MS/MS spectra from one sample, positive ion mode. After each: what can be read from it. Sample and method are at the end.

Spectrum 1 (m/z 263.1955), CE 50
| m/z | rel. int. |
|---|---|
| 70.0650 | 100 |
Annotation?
Ion formula probably C12H27N2O4+. This ion alone may not settle the call. The spectrum may be mixed. Retention time: 4.8 min.
Annotated peaks: 70.0650 C4H8N+

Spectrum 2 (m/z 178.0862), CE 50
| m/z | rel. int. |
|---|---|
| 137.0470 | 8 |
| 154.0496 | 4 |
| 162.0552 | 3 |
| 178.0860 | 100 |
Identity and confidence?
C10H12NO2+; most likely C10H11NO2 as [M+H]+. No structure assigned. Likely class: Pyridines and derivatives. Retention time: 4.8 min.
Annotated peaks: 137.0470 C7H7NO2+• | 162.0552 C9H8NO2+ | 178.0860 C10H12NO2+ (precursor)
Possible structures for C10H11NO2 [M+H]+ (probability): 6-(cyclopropylmethyl)pyridine-3-carboxylic acid, O=C(O)c1ccc(CC2CC2)nc1: 13% | other: 87%

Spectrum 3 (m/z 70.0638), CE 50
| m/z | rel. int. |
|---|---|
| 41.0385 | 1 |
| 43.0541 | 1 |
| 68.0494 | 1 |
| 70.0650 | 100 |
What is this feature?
Ion formula probably C4H8N+. The spectrum may be mixed. Retention time: 4.8 min.
Annotated peaks: 41.0385 C3H5+ | 43.0541 C3H7+ | 70.0650 C4H8N+ (precursor)

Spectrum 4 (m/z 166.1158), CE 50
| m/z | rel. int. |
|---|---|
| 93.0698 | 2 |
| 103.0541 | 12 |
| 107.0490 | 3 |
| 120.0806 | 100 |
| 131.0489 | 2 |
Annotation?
Unknown. The spectrum may be mixed. Retention time: 4.8 min.

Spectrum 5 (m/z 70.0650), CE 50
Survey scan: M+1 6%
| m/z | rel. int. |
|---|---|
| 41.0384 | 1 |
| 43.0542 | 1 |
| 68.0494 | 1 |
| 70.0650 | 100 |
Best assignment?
Composition C4H8N+; not identified further. Retention time: 4.8 min.
Annotated peaks: 41.0384 C3H5+ | 43.0542 C3H7+ | 70.0650 C4H8N+ (precursor)

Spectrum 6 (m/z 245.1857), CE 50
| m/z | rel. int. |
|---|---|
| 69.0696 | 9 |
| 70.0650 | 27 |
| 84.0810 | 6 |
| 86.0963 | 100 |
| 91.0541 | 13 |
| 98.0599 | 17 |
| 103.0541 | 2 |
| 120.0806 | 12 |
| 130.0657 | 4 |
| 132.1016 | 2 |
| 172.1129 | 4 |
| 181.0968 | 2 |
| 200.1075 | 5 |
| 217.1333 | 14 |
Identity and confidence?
[M+H]+ of C12H24N2O3; a weak lead is H-Leu-Ile-OH, CCC(C)C(NC(=O)C(N)CC(C)C)C(=O)O or something close to it. Likely class: Carboxylic acids and derivatives. Retention time: 4.8 min.
Annotated peaks: 69.0696 C5H9+ | 70.0650 C4H8N+ | 84.0810 C5H10N+ | 86.0963 C5H12N+ | 91.0541 C7H7+ | 98.0599 C5H8NO+ | 120.0806 C8H10N+

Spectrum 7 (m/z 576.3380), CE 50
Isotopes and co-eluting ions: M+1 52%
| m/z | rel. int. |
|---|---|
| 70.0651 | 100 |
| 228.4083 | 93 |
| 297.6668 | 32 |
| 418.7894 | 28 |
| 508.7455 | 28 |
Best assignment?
Ion formula probably C29H46N5O7+. This scan alone may not settle the call. Some main peaks are unassigned, so the spectrum may be mixed. Retention time: 4.8 min.

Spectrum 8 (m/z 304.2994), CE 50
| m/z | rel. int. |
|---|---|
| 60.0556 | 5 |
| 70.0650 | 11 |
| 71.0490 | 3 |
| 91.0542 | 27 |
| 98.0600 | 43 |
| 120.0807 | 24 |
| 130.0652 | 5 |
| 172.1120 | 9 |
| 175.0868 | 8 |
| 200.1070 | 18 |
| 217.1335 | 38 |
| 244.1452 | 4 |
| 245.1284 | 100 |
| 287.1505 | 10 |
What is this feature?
Ion formula probably C21H38N+. Some main peaks are unassigned, so the spectrum may be mixed. The spectrum may be mixed. Retention time: 4.8 min.

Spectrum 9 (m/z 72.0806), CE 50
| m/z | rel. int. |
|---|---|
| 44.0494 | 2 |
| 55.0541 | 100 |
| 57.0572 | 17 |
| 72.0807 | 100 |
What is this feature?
Composition C4H10N+; not identified further. Possibly formed in the source. Retention time: 4.8 min.
Annotated peaks: 55.0541 C4H7+ | 72.0807 C4H10N+ (precursor)

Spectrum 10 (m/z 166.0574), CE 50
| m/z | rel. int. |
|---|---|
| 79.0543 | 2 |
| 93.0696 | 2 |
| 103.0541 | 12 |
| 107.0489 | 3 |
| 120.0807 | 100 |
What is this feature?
By mass alone: 120.0807 C8H10N+, 103.0541 C8H7+. Commonly read as 120.0807 (phenylalanine immonium), though other structures fit. The spectrum may be mixed. Retention time: 4.8 min.

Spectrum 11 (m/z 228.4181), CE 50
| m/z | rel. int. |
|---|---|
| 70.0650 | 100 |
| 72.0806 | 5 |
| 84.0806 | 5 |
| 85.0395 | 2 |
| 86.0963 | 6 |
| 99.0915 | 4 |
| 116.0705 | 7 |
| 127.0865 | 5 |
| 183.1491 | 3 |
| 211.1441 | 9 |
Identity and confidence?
No annotation. The spectrum may be mixed. Retention time: 4.8 min.

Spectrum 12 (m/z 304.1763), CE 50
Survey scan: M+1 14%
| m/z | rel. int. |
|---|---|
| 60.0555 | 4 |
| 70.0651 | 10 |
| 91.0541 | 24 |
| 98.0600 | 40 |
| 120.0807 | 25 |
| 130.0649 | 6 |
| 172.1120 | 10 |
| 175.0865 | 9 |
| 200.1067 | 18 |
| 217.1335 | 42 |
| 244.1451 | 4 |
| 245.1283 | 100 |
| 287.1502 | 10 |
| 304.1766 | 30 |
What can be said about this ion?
Likely N=C(N)NCCCC1NC(=O)C(Cc2ccccc2)NC1=O or a close isomer (C15H21N5O2, [M+H]+). Likely class: Carboxylic acids and derivatives. Retention time: 4.8 min.
Annotated peaks: 70.0651 C4H8N+ | 91.0541 C7H7+ | 98.0600 C5H8NO+ | 120.0807 C8H10N+ | 130.0649 C9H8N+ | 172.1120 C12H14N+ | 175.0865 C10H11N2O+ | 200.1067 C13H14NO+ | 217.1335 C13H17N2O+ | 245.1283 C14H17N2O2+ | 287.1502 C15H19N4O2+ | 304.1766 C15H22N5O2+ (precursor)
Possible structures for C15H21N5O2 [M+H]+ (probability): N=C(N)NCCCC1NC(=O)C(Cc2ccccc2)NC1=O: 74% | other: 26%

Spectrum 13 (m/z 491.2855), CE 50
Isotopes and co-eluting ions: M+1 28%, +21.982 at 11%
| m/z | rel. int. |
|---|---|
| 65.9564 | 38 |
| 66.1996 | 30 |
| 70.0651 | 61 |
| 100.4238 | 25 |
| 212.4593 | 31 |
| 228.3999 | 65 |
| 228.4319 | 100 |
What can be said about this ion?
Composition C25H39N4O6+; not identified further. This scan alone may not settle the call. Some main peaks are unassigned, so the spectrum may be mixed. Retention time: 4.8 min.

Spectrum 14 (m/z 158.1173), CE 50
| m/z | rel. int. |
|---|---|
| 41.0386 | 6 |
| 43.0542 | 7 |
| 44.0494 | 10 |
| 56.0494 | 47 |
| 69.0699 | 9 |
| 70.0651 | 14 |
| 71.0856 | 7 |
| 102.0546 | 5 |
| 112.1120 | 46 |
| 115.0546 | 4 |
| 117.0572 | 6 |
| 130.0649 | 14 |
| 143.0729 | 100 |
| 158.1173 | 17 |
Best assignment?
C8H16NO2+; most likely C8H15NO2 as [M+H]+. No structure assigned. Likely class: Carboxylic acids and derivatives. Retention time: 4.8 min.
Annotated peaks: 41.0386 C3H5+ | 43.0542 C3H7+ | 44.0494 C2H6N+ | 56.0494 C3H6N+ | 69.0699 C5H9+ | 70.0651 C4H8N+ | 71.0856 C5H11+ | 102.0546 C4H8NO2+ | 112.1120 C7H14N+ | 158.1173 C8H16NO2+ (precursor)

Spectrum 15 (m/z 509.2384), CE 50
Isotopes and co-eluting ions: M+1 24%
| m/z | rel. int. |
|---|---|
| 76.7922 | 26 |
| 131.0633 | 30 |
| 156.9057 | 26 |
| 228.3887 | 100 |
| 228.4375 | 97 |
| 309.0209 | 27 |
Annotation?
Ion formula probably C27H33N4O6+. This ion alone may not settle the call. Some main peaks are unassigned, so the spectrum may be mixed. Retention time: 4.8 min.

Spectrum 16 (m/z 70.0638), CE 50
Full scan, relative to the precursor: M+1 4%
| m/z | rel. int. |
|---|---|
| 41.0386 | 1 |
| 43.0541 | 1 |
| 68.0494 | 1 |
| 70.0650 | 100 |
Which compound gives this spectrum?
Ion formula probably C4H8N+. Retention time: 4.9 min.
Annotated peaks: 41.0386 C3H5+ | 43.0541 C3H7+ | 70.0650 C4H8N+ (precursor)

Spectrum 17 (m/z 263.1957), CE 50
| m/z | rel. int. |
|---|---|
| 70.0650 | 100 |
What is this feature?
Ion formula probably C12H27N2O4+. This ion alone may not settle the call. The spectrum may be mixed. Retention time: 4.9 min.
Annotated peaks: 70.0650 C4H8N+

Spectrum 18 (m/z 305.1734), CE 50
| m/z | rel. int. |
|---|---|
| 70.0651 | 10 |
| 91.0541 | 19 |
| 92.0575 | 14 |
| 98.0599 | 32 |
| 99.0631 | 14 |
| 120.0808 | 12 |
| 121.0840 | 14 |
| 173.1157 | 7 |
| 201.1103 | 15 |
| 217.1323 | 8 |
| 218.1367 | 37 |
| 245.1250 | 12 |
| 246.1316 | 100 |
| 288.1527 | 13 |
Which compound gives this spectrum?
By mass alone: 120.0808 C8H10N+, 98.0599 C5H8NO+, 91.0541 C7H7+, 70.0651 C4H8N+. Commonly read as 91.0541 (benzyl or tropylium), though other structures fit. The spectrum may be mixed. Retention time: 4.9 min.

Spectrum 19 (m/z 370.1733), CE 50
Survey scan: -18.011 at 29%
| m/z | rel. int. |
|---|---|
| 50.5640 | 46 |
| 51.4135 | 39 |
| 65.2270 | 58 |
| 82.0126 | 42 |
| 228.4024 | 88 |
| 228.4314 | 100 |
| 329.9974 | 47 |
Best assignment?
Composition C15H29KN3O5+; not identified further. This ion alone may not settle the call. Some main peaks are unassigned, so the spectrum may be mixed. Retention time: 4.9 min.

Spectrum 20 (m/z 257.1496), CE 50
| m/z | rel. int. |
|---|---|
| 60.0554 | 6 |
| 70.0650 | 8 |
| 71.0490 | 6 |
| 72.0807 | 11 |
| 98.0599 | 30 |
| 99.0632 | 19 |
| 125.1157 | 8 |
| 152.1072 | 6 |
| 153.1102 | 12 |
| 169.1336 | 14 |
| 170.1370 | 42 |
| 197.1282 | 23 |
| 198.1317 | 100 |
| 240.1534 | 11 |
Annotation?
Composition C12H21N2O4+; not identified further. This scan alone may not settle the call. Some main peaks are unassigned, so the spectrum may be mixed. The spectrum may be mixed. Retention time: 4.9 min.

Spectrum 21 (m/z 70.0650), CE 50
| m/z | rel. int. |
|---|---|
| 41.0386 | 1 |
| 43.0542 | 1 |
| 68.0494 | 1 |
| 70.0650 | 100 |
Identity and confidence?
Composition C4H8N+; not identified further. The spectrum may be mixed. Retention time: 4.9 min.
Annotated peaks: 41.0386 C3H5+ | 43.0542 C3H7+ | 70.0650 C4H8N+ (precursor)

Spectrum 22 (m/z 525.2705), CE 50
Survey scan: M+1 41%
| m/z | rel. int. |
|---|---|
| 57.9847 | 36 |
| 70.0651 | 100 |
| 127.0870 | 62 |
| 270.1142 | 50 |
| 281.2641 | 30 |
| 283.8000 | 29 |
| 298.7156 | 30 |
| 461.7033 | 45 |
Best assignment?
Ion formula probably C28H37N4O6+. This scan alone may not settle the call. Retention time: 4.9 min.
Annotated peaks: 70.0651 C4H8N+ | 127.0870 C6H11N2O+ | 270.1142 C19H14N2+•

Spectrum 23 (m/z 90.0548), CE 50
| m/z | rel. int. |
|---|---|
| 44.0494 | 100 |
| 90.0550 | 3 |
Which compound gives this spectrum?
C3H8NO2+; most likely C3H7NO2 as [M+H]+. No structure assigned. This scan alone may not settle the call. Retention time: 4.9 min.
Annotated peaks: 44.0494 C2H6N+ | 90.0550 C3H8NO2+ (precursor)
Possible structures for C3H7NO2 [M+H]+ (probability): Alanine, CC(N)C(=O)O: 31% | beta-Alanine, NCCC(=O)O: 4% | Sarcosine, CNCC(=O)O: 3% | other: 62%

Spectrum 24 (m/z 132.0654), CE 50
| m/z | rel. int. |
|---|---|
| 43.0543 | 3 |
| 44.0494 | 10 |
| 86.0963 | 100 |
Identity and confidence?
Composition C5H10NO3+; not identified further. Some main peaks are unassigned, so the spectrum may be mixed. The spectrum may be mixed. Retention time: 4.9 min.

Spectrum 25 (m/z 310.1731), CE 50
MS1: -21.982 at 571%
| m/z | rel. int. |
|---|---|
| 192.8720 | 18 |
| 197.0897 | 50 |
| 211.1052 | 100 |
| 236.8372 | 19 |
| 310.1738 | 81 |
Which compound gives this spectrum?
C13H25N3NaO4+; most likely C13H25N3O4 as [M+Na]+. No structure assigned. Retention time: 4.9 min.
Annotated peaks: 197.0897 C7H14N2NaO3+ | 211.1052 C8H16N2NaO3+ | 310.1738 C13H25N3NaO4+ (precursor)
Possible structures for C13H25N3O4 [M+Na]+ (probability): Ile-Gly-Val, CCC(C)C(N)C(=O)NCC(=O)NC(C(=O)O)C(C)C: 6% | Val-Gly-Ile, CCC(C)C(NC(=O)CNC(=O)C(N)C(C)C)C(=O)O: 4% | Gly-Leu-Val, CC(C)CC(NC(=O)CN)C(=O)NC(C(=O)O)C(C)C: 4% | CCC(NC(=O)C(C)N)C(=O)NC(CC(C)C)C(=O)O (in silico): 4% | other: 82%

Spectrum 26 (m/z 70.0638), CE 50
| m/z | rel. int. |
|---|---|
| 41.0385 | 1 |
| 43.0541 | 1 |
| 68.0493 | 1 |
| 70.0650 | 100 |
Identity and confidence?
Ion formula probably C4H8N+. The spectrum may be mixed. Retention time: 4.9 min.
Annotated peaks: 41.0385 C3H5+ | 43.0541 C3H7+ | 70.0650 C4H8N+ (precursor)

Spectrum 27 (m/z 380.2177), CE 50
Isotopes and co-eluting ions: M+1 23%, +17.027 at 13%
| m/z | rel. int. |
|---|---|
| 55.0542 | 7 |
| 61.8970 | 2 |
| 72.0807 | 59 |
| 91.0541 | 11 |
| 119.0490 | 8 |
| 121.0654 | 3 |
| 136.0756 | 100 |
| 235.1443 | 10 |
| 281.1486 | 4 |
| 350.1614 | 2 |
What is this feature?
[M+H]+ of C19H29N3O5; a weak lead is Tyr-Val-Val, CC(C)C(NC(=O)C(NC(=O)C(N)Cc1ccc(O)cc1)C(C)C)C(=O)O or something close to it. Retention time: 4.9 min.
Annotated peaks: 55.0542 C4H7+ | 72.0807 C4H10N+ | 91.0541 C7H7+ | 119.0490 C8H7O+ | 136.0756 C8H10NO+ | 235.1443 C13H19N2O2+
Possible structures for C19H29N3O5 [M+H]+ (probability): Val-tyr-val, CC(C)C(N)C(=O)NC(Cc1ccc(O)cc1)C(=O)NC(C(=O)O)C(C)C: 23% | Tyr-Val-Val, CC(C)C(NC(=O)C(NC(=O)C(N)Cc1ccc(O)cc1)C(C)C)C(=O)O: 7% | other: 70%

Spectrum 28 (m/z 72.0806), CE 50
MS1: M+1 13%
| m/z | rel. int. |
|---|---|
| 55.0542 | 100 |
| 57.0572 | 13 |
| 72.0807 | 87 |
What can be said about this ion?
Composition C4H10N+; not identified further. Possibly formed in the source. Retention time: 4.9 min.
Annotated peaks: 55.0542 C4H7+ | 72.0807 C4H10N+ (precursor)

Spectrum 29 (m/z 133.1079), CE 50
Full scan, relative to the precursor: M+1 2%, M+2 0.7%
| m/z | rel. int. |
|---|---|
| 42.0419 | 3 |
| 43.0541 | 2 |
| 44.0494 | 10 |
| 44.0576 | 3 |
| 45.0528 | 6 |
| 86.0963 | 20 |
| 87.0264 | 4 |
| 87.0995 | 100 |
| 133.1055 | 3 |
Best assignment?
By mass alone: 86.0963 C5H12N+, 44.0494 C2H6N+. Commonly read as 86.0963 (leucine or isoleucine immonium), though other structures fit. Retention time: 5.0 min.

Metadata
Organism or sample type: Escherichia coli
MS platform: Thermo Orbitrap Exploris 240
Dose: 4x MIC
Material: culture supernatant
Time: 2 h
Strain: clinical isolate
Project: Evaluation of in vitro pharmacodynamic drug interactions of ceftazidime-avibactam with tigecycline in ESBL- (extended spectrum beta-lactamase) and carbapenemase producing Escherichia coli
